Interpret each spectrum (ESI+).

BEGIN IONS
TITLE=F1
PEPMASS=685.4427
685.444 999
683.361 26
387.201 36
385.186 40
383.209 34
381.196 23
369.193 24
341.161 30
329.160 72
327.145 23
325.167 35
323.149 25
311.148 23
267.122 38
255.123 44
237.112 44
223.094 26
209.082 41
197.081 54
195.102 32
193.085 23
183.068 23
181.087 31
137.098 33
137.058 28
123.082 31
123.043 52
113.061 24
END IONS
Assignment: Ion formula probably C42H63NaO4P+. Another ion of the same compound would help confirm this. Retention time: 11.5 min.

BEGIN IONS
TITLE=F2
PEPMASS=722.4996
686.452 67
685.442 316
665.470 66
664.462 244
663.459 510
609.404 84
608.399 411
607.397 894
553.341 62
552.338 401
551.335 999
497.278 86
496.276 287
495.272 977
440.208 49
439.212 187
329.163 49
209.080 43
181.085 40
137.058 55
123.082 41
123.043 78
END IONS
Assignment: Tentative formulas, best first: C37H73NO10P+ 0.22. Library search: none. Retention time: 11.5 min.

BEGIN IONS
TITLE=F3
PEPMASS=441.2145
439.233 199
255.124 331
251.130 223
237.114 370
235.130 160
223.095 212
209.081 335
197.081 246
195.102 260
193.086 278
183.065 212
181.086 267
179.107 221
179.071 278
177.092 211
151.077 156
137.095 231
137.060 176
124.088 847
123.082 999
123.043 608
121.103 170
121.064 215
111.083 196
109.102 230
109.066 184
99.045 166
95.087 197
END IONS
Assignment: By mass alone: 121.103 C9H13+, 109.102 C8H13+, 95.087 C7H11+. Tentative formulas, best first: C22H33O9+ 0.14. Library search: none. Retention time: 11.5 min.

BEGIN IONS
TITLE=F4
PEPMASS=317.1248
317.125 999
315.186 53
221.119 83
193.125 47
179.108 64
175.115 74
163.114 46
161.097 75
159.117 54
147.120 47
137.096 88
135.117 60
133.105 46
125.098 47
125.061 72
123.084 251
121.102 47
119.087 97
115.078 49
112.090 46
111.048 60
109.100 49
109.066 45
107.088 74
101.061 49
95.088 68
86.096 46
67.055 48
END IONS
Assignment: By mass alone: 125.098 C8H13O+, 121.102 C9H13+, 109.066 C7H9O+, 101.061 C5H9O2+, 86.096 C5H12N+, 67.055 C5H7+. No formula scored well. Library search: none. Retention time: 11.6 min.

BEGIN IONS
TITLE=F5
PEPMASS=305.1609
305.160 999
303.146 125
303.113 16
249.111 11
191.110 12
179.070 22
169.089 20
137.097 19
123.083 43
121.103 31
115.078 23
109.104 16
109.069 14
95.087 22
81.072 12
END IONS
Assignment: By mass alone: 121.103 C9H13+, 95.087 C7H11+, 81.072 C6H9+. No formula scored well. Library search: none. Retention time: 11.7 min.

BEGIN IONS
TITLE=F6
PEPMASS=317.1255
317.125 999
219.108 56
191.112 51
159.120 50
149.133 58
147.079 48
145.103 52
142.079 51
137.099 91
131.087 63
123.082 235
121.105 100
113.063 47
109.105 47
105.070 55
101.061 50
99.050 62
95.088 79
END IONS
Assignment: By mass alone: 149.133 C11H17+, 101.061 C5H9O2+. No formula scored well. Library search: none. Retention time: 11.8 min.

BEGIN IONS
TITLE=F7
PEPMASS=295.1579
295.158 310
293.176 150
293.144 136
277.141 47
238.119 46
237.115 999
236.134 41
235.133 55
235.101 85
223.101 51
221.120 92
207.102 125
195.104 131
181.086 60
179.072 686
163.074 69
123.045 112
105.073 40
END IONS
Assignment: Tentative formulas, best first: C13H27O5S+ 0.34. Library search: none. Retention time: 12.2 min.

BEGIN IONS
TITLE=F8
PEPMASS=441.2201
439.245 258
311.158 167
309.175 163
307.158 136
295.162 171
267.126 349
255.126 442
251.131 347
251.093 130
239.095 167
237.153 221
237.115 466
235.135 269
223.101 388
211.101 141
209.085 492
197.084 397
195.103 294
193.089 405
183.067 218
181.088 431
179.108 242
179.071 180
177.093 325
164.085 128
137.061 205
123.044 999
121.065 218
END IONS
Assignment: Neutral losses: C5H8O4 to 309.175, C6H10O4 to 295.162. Tentative formulas, best first: C25H33N2O3S+ 0.09. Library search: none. Retention time: 12.4 min.

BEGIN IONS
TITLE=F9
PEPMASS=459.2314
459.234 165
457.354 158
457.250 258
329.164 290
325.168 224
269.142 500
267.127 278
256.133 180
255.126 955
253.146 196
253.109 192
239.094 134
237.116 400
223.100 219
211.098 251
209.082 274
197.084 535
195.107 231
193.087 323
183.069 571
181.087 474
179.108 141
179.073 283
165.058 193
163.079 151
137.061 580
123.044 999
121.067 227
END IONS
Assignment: Tentative formulas, best first: C25H35N2O4S+ 0.09. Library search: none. Retention time: 12.5 min.

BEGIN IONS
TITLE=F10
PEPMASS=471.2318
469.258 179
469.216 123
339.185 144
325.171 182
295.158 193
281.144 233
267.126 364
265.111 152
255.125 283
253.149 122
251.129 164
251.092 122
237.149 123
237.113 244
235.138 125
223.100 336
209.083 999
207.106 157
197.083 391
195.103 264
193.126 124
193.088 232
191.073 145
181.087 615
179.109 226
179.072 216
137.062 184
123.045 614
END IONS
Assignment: Neutral losses: C6H10O4 to 325.171. Tentative formulas, best first: C26H35N2O4S+ 0.08. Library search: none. Retention time: 12.5 min.

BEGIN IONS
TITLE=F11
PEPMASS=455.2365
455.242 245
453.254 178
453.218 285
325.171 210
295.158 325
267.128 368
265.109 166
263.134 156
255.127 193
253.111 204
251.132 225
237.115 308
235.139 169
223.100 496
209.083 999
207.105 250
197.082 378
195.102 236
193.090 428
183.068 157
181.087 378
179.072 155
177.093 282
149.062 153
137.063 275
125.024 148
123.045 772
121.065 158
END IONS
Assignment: Tentative formulas, best first: C26H35N2O3S+ 0.10. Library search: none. Retention time: 12.6 min.

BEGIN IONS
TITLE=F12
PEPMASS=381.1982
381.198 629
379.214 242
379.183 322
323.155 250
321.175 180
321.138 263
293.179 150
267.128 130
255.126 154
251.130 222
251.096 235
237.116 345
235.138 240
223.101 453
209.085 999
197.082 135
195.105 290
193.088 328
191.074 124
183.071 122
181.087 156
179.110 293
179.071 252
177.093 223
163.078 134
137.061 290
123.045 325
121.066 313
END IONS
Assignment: Neutral losses: C2H4O2 to 321.175, C6H10O4 to 235.138. Tentative formulas, best first: C23H26FN2O2+ 0.11. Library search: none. Retention time: 12.7 min.

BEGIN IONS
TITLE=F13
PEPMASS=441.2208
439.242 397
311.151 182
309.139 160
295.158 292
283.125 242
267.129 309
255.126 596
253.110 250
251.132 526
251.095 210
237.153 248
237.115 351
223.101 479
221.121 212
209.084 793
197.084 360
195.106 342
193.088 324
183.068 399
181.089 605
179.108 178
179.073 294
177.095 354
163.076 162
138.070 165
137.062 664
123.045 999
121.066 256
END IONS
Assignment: Tentative formulas, best first: C25H33N2O3S+ 0.09. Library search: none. Retention time: 13.0 min.

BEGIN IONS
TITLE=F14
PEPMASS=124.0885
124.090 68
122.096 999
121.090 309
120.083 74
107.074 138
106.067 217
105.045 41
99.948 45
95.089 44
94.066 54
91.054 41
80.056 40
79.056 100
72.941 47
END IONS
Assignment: By mass alone: 94.066 C6H8N+, 79.056 C6H7+. No formula scored well. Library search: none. Retention time: 13.2 min.

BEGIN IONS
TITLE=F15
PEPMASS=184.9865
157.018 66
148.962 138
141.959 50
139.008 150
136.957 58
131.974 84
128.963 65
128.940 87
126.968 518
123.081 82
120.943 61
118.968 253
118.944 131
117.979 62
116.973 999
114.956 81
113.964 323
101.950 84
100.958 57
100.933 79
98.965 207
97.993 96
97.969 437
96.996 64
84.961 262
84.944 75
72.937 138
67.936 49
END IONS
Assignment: Reads as inorganic or metal-containing ion. Retention time: 13.3 min.

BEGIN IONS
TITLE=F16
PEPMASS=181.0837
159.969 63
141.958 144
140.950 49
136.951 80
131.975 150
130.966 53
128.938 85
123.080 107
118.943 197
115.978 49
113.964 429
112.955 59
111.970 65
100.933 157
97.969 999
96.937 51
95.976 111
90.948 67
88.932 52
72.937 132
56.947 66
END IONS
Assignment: Reads as inorganic or metal-containing ion. Retention time: 13.4 min.

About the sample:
Species: Homo sapiens
MS platform: maXis
Study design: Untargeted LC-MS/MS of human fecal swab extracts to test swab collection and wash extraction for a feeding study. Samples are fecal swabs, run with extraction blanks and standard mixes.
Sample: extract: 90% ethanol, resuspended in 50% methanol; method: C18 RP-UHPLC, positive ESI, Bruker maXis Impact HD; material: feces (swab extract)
Title: feeding study
